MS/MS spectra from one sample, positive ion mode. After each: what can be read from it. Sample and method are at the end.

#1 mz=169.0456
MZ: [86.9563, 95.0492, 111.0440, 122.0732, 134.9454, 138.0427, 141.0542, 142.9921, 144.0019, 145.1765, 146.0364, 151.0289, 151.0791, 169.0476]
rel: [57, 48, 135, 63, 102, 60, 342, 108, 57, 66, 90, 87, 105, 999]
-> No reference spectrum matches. No confident formula. RT 1.4 min.

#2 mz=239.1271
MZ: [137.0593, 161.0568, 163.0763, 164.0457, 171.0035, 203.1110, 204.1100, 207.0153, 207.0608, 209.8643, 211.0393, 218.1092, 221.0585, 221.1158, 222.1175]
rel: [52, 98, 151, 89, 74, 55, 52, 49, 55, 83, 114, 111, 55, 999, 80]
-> Ion formula probably C13H19O4+. RT 3.8 min.
Peak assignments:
- 137.0593 C8H9O2+ (C5H10O2 lost)
- 221.1158 C13H17O3+ (H2O lost)

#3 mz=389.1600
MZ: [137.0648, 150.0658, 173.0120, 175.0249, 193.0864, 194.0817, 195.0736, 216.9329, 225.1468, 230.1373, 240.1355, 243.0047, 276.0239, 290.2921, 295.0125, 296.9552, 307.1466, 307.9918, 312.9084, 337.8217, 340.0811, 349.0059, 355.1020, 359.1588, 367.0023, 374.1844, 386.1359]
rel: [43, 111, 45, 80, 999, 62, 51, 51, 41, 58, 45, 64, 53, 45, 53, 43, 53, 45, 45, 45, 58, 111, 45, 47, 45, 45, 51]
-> Ion C21H25O7+, likely [M+H]+ of C21H24O7; structure open. This scan alone may not settle the call. RT 4.9 min.
Peak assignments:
- 193.0864 C11H13O3+ (C10H12O4 lost)

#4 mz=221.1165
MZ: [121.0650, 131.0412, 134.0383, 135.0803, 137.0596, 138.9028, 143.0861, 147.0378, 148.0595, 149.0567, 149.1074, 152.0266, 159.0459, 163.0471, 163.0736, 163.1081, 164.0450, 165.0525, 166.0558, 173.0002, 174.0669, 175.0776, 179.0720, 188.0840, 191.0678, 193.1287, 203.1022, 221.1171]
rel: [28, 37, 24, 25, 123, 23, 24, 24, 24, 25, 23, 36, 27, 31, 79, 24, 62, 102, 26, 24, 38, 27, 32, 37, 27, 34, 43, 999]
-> Ion formula C13H17O3+; adduct and structure open. RT 6.2 min.

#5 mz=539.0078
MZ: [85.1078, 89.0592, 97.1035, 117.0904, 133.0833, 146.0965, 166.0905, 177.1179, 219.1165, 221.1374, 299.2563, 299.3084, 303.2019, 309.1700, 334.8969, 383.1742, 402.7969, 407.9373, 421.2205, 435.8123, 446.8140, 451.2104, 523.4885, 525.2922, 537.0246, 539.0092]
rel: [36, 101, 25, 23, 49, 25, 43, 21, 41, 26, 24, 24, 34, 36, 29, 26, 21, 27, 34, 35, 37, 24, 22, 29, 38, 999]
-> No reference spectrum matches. No confident formula. Small ions: 146.0965 C10H12N+, 89.0592 C4H9O2+. Commonly read as 89.0592 (polyethylene glycol unit), though other structures fit. RT 7.8 min.

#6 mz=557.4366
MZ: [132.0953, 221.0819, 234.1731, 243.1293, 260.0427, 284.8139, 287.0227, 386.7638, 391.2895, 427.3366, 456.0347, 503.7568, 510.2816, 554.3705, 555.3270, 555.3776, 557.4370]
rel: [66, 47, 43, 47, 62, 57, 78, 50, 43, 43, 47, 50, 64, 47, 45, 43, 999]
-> Ion formula probably C30H62NaO7+. Another ion of the same compound would help confirm this. RT 8.3 min.

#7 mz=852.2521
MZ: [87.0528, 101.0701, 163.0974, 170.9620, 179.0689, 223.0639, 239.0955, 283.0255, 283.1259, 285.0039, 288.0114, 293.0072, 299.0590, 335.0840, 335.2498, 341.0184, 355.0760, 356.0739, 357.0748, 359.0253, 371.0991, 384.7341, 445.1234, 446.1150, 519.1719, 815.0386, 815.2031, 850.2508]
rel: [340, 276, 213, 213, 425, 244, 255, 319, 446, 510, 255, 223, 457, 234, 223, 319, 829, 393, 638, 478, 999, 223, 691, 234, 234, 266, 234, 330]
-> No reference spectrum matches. No confident formula. Small ions: 163.0974 C8H11N4+, 101.0701 C4H9N2O+. RT 9.2 min.
